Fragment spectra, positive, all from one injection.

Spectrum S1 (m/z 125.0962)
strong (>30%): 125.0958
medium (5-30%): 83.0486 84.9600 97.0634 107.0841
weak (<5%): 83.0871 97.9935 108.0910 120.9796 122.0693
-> Composition C8H13O+; not identified further. This scan alone may not settle the call. Retention time: 59 s.

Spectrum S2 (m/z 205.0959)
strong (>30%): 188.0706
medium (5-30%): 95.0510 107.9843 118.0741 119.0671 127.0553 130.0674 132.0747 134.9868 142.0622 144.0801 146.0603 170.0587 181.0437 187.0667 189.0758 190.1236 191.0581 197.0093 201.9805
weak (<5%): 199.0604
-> Best ion formula, uncertain: C11H13N2O2+. Retention time: 55 s.
Peak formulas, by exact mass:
  188.0706: C11H10NO2+ (loss of NH3)
  146.0603: C9H8NO+ (loss of C2H5NO)
  144.0801: C10H10N+ (loss of CH3NO2)

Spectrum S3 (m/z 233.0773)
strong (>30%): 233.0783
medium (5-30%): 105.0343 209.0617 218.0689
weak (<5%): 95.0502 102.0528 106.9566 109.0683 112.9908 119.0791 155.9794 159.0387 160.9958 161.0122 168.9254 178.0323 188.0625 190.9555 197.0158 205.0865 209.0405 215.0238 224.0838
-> Best ion formula, uncertain: C11H14NaO4+. This scan alone may not settle the call. Retention time: 74 s.

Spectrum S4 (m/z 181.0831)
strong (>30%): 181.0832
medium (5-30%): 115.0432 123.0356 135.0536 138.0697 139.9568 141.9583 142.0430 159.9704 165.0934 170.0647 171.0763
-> Reads as inorganic or metal-containing ion. This scan alone may not settle the call. Retention time: 62 s.

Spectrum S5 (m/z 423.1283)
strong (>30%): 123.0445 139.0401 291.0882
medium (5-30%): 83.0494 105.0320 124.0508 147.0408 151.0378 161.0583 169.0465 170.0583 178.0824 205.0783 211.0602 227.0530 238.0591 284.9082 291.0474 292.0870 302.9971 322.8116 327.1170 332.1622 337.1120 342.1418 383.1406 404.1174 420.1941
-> Composition C20H23O10+; not identified further. Retention time: 75 s.

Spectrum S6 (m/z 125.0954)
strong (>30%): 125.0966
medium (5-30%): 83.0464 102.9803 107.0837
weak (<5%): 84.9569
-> Composition C8H13O+; not identified further. This scan alone may not settle the call. Retention time: 57 s.

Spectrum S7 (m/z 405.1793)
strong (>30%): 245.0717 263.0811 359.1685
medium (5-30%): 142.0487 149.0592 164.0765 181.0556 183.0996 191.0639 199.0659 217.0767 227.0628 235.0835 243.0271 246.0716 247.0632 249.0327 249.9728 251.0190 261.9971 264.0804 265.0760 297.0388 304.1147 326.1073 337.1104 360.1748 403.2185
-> Best ion formula, uncertain: C22H26N2NaO4+. This scan alone may not settle the call. Retention time: 59 s.

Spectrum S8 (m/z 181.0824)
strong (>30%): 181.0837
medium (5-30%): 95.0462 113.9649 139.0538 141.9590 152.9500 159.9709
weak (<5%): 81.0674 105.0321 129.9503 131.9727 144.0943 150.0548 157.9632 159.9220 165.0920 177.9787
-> Reads as inorganic or metal-containing ion. This scan alone may not settle the call. Retention time: 69 s.

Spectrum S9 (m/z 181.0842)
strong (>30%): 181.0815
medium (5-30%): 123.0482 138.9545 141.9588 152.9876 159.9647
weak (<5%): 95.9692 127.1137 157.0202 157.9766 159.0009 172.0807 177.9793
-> Reads as inorganic or metal-containing ion. This scan alone may not settle the call. Retention time: 67 s.

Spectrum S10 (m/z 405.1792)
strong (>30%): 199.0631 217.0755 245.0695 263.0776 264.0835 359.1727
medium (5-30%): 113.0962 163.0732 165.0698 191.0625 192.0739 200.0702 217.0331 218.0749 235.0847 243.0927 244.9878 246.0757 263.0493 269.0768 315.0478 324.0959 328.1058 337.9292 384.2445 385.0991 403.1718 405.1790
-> Best ion formula, uncertain: C22H26N2NaO4+. This scan alone may not settle the call. Retention time: 58 s.
Peak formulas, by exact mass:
  359.1727: C21H24N2NaO2+ (loss of CH2O2)
  269.0768: C14H14NaO4+ (loss of C8H12N2)
  263.0776: C14H12N2NaO2+ (loss of C8H14O2)
  245.0695: C14H10N2NaO+ (loss of C8H16O3)
  235.0847: C13H12N2NaO+ (loss of C9H14O3)
  217.0755: C15H9N2+ (loss of C7H17NaO4)
  200.0702: C12H10NO2+
  199.0631: C12H9NO2+•
  165.0698: C13H9+
  163.0732: C8H12NaO2+
  113.0962: C7H13O+

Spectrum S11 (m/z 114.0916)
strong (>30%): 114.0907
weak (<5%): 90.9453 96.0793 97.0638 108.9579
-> Best ion formula, uncertain: C6H12NO+. Retention time: 60 s.

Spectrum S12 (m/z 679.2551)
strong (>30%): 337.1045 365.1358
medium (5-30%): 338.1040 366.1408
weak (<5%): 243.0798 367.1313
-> Ranked ion formulas (unconfirmed): C28H43N2O17+ (78% of fragment height). Retention time: 77 s.

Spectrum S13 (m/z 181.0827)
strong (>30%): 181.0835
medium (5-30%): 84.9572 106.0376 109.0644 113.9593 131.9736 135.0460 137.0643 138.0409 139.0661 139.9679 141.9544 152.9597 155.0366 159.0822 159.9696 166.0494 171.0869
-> Reads as inorganic or metal-containing ion. This scan alone may not settle the call. Retention time: 62 s.

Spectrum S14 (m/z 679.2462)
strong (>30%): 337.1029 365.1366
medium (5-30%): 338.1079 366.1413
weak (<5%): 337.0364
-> Best ion formula, uncertain: C35H35N8O5S+. This scan alone may not settle the call. Retention time: 79 s.
Possible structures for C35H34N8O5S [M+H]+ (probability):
  [C-]#[N+]C(=Cc1cc2c(s1)-c1ccc(N(C)CCOC(=O)NCc3ccc(COc4nc(N)nc5nc[nH]c45)cc3)cc1C2(C)C)C(=O)OC 0.19
  COC(=O)C(C#N)=Cc1cc2c(s1)-c1ccc(N(C)CCOC(=O)NCc3ccc(COc4nc(N)nc5nc[nH]c45)cc3)cc1C2(C)C 0.07
  something else 0.74

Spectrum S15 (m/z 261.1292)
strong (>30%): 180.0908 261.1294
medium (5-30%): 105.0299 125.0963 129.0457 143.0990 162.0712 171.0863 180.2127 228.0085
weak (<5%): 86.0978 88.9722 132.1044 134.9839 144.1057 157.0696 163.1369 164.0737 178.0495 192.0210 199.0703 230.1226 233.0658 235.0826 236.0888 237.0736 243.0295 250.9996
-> Best ion formula, uncertain: C10H22NaO6+. Another ion of the same compound would help confirm this. Retention time: 57 s.

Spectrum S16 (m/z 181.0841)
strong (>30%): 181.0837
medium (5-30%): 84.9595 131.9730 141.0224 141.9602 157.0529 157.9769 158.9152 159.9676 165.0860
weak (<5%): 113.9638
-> Reads as inorganic or metal-containing ion. This scan alone may not settle the call. Retention time: 63 s.

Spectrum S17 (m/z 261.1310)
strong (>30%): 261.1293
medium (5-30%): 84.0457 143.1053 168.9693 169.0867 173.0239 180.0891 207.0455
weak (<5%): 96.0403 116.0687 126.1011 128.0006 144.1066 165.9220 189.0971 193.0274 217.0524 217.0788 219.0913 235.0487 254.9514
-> Best ion formula, uncertain: C10H22NaO6+. Another ion of the same compound would help confirm this. Retention time: 55 s.

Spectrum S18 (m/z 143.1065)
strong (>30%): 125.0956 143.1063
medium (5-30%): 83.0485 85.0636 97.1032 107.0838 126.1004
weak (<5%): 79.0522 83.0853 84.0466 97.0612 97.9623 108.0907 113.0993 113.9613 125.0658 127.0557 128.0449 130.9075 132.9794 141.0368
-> Composition C8H15O2+; not identified further. This scan alone may not settle the call. Retention time: 55 s.

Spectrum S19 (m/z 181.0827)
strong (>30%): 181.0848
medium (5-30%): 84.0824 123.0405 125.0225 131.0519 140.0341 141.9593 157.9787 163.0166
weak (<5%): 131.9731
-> Reads as inorganic or metal-containing ion. This scan alone may not settle the call. Retention time: 69 s.

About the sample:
Organism or sample type: Homo sapiens
MS platform: maXis
Study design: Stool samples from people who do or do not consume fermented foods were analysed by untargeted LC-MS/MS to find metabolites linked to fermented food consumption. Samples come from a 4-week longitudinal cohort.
Material: feces
Data set: Danone fermentation study
Accession: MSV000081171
